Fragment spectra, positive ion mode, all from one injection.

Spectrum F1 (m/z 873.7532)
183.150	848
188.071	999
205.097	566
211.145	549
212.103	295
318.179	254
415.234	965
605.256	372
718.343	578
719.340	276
No confident match or formula. Retention 4.6 min.

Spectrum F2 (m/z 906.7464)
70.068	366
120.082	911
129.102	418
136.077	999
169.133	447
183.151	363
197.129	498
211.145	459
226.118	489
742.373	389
Small ions: 136.077 C8H10NO+, 129.102 C6H13N2O+. Retention 5.3 min.

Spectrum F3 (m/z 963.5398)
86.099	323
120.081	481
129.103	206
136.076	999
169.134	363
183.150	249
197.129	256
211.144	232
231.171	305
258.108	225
Small ions: 169.134 C9H17N2O+, 136.076 C8H10NO+, 129.103 C6H13N2O+, 120.081 C8H10N+. Retention 5.1 min.

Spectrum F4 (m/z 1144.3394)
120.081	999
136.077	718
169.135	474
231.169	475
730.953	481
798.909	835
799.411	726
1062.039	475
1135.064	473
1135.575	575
Small ions: 169.135 C9H17N2O+, 136.077 C8H10NO+, 120.081 C8H10N+. Retention 5.2 min.

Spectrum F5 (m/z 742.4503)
155.082	525	C7H11N2O2+
183.149	799
211.144	898	C11H19N2O2+
231.170	364
324.229	388	C17H30N3O3+
399.203	334
441.308	999	C22H41N4O5+
484.292	298	C25H42NO8+
512.286	387	C22H38N7O7+
742.448	412	C38H60N7O8+ (precursor)
Tentatively CCC(C)C(NC(=O)C(NC(=O)C1CCCN1C(=O)C(Cc1ccccc1)NC(=O)C1CCCN1C(=O)CN)C(C)CC)C(=O)NC(C(=O)O)C(C)C or a related isomer (C38H59N7O8, [M+H]+). Class: Polypeptides. Retention 4.7 min.
Ranked candidates for C38H59N7O8 [M+H]+: 42% CCC(C)C(NC(=O)C(NC(=O)C1CCCN1C(=O)C(Cc1ccccc1)NC(=O)C1CCCN1C(=O)CN)C(C)CC)C(=O)NC(C(=O)O)C(C)C; 12% CCC(C)C(NC(=O)C1CCCN1C(=O)C(Cc1ccccc1)NC(=O)C1CCCN1C(=O)CN)C(=O)NC(CC(C)C)C(=O)NC(C(=O)O)C(C)C; 46% none of these

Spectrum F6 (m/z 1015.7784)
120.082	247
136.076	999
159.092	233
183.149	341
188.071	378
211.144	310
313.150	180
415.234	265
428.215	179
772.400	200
Small ions: 159.092 C10H11N2+, 136.076 C8H10NO+. Retention 5.1 min.

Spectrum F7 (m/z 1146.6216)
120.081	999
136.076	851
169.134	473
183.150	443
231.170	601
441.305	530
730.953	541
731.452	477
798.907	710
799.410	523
Small ions: 169.134 C9H17N2O+, 136.076 C8H10NO+, 120.081 C8H10N+. Retention 5.1 min.

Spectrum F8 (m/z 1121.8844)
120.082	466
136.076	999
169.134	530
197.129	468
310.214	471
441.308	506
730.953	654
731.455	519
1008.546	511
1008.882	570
Small ions: 169.134 C9H17N2O+, 136.076 C8H10NO+, 120.082 C8H10N+. Retention 5.1 min.

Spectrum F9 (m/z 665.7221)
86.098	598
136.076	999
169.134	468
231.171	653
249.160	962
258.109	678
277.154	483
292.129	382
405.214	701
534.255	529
Small ions: 169.134 C9H17N2O+, 136.076 C8H10NO+. Retention 4.9 min.

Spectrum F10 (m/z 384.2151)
86.099	75
104.108	154	C5H14NO+
125.000	176	C2H6O4P+
184.074	999	C5H15NO4P+
185.076	58
201.149	168	C11H21O3+
384.214	32	C16H35NO7P+ (precursor)
A weak lead: LPC 8:0, C16H34NO7P, [M+H]+. Retention 4.5 min.

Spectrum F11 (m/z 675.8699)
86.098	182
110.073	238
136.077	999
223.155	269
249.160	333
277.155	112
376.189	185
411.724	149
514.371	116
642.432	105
Small ions: 136.077 C8H10NO+. Retention 4.9 min.

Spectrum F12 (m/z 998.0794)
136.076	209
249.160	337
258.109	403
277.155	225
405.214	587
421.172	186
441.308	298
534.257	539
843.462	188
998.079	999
Small ions: 136.076 C8H10NO+. Retention 4.9 min.

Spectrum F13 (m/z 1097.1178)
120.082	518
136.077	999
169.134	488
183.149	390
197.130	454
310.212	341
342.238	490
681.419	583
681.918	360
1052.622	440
Small ions: 169.134 C9H17N2O+, 136.077 C8H10NO+, 120.082 C8H10N+. Retention 5.1 min.

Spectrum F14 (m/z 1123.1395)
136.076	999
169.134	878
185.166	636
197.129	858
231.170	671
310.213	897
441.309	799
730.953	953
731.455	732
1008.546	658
Small ions: 169.134 C9H17N2O+, 136.076 C8H10NO+. Retention 5.2 min.

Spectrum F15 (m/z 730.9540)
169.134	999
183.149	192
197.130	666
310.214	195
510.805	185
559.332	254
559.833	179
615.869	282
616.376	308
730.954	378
Small ions: 169.134 C9H17N2O+. Retention 4.8 min.

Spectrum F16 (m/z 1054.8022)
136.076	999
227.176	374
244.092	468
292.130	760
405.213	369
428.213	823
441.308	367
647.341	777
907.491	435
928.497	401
Small ions: 136.076 C8H10NO+. Retention 5.0 min.

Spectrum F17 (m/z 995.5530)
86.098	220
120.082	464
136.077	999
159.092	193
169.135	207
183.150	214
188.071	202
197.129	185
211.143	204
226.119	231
Small ions: 159.092 C10H11N2+, 136.077 C8H10NO+. Retention 5.1 min.

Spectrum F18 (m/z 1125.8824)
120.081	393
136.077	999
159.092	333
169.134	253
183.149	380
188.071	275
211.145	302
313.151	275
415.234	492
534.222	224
Small ions: 169.134 C9H17N2O+, 136.077 C8H10NO+, 120.081 C8H10N+. Retention 5.1 min.

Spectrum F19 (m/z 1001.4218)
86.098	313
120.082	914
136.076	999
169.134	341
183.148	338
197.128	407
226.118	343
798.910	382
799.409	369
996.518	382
Small ions: 169.134 C9H17N2O+, 136.076 C8H10NO+. Retention 5.2 min.

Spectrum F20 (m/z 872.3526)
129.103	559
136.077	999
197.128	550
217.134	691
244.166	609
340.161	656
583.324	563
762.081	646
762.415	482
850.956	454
Not annotated. Retention 4.9 min.

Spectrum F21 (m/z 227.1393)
68.998	44
86.061	38
97.030	999	C5H5O2+
98.034	55
114.056	364	C5H8NO2+
129.067	132
157.061	880	C6H9N2O3+ loss of C5H10
158.063	47
C11H19N2O3+; most likely C11H18N2O3 as [M+H]+. No structure assigned. The call may need more than this one scan. Retention 4.7 min.
Ranked candidates for C11H18N2O3 [M+H]+: 30% pentobarbital, CCCC(C)C1(CC)C(=O)NC(=O)NC1=O; 4% 5-ethyl-5-pentan-3-yl-1,3-diazinane-2,4,6-trione, CCC(CC)C1(CC)C(=O)NC(=O)NC1=O; 4% Amobarbital, CCC1(CCC(C)C)C(=O)N=C(O)NC1=O; 4% 5-ethyl-1-pentan-2-yl-1,3-diazinane-2,4,6-trione, CCCC(C)N1C(=O)NC(=O)C(CC)C1=O; 58% none of these

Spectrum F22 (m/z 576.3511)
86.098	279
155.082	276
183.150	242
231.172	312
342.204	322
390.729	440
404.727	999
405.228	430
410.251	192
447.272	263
Tentative composition C28H46N7O6+. The call may need more than this one scan. Retention 4.5 min.

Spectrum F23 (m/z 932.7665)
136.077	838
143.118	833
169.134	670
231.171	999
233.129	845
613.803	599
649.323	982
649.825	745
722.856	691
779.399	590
Small ions: 169.134 C9H17N2O+. Retention 5.3 min.

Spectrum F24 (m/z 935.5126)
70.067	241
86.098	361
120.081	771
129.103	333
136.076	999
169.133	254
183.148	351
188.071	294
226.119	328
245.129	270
Small ions: 136.076 C8H10NO+, 129.103 C6H13N2O+, 120.081 C8H10N+. Retention 5.2 min.

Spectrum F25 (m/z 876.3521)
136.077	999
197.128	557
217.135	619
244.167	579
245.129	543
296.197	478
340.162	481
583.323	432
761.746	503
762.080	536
No confident match or formula. Retention 4.8 min.

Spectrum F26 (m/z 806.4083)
141.102	285
169.097	282	C8H13N2O2+
227.103	736	C8H13N5O3+•
298.150	220	C11H24NO8+
316.168	270	C19H24O4+•
326.173	642
491.248	802	C19H35N6O9+
542.264	239	C27H36N5O7+
641.325	295
806.410	999	C41H56N7O10+ (precursor)
[M+H]+ of C41H55N7O10; probably CC(N)C(=O)N1CCCC1C(=O)NC(Cc1ccccc1)C(=O)N1CCCC1C(=O)NC(CCC(=O)O)C(=O)NC(C(=O)NC(Cc1ccccc1)C(=O)O)C(C)C or a near isomer. Class: Carboxylic acids and derivatives. Retention 4.5 min.
Ranked candidates for C41H55N7O10 [M+H]+: 73% CC(N)C(=O)N1CCCC1C(=O)NC(Cc1ccccc1)C(=O)N1CCCC1C(=O)NC(CCC(=O)O)C(=O)NC(C(=O)NC(Cc1ccccc1)C(=O)O)C(C)C; 27% none of these

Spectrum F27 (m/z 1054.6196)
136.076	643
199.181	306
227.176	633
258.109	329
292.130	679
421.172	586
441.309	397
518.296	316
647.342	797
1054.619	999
No annotation. Retention 5.0 min.

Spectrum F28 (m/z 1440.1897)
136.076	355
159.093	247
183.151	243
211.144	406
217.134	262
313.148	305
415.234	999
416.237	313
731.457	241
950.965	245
Small ions: 159.093 C10H11N2+, 136.076 C8H10NO+. Retention 5.3 min.

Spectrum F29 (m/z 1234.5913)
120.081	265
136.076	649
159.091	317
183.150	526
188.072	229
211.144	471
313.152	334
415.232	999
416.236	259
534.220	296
Small ions: 136.076 C8H10NO+, 120.081 C8H10N+. Retention 5.3 min.

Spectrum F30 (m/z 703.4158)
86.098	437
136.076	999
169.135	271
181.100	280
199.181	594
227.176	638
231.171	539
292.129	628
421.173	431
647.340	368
Small ions: 169.135 C9H17N2O+, 136.076 C8H10NO+. Retention 5.1 min.

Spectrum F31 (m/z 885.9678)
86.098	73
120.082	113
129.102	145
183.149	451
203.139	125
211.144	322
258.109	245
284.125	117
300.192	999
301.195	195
Small ions: 120.082 C8H10N+. Retention 4.4 min.

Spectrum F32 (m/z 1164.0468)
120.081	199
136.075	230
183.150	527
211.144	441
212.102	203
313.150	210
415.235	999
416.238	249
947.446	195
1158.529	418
Small ions: 120.081 C8H10N+. Retention 5.0 min.

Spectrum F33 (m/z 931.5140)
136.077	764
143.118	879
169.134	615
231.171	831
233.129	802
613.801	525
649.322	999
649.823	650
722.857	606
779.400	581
Small ions: 169.134 C9H17N2O+, 143.118 C7H15N2O+, 136.077 C8H10NO+. Retention 5.3 min.

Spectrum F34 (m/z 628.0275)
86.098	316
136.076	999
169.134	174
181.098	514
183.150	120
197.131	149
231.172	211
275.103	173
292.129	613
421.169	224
Small ions: 169.134 C9H17N2O+, 136.076 C8H10NO+. Retention 4.9 min.

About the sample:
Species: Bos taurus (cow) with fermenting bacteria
Instrument: maXis
Preparation in this study: Ethanol-water extraction (FoodOmics protocol); C18 reverse-phase UHPLC, Bruker maXis Impact HD, ESI positive, MS and MS/MS; sulfadimethoxine internal standard.
Study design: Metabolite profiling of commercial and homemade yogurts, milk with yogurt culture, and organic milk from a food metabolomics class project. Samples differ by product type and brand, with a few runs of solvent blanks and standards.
This injection: method: C18 reverse phase, positive ESI, maXis Impact; brand: homemade (Horizon milk+Kroger yogurt); extract: ethanol-water (19:1); material: milk with yogurt culture
Data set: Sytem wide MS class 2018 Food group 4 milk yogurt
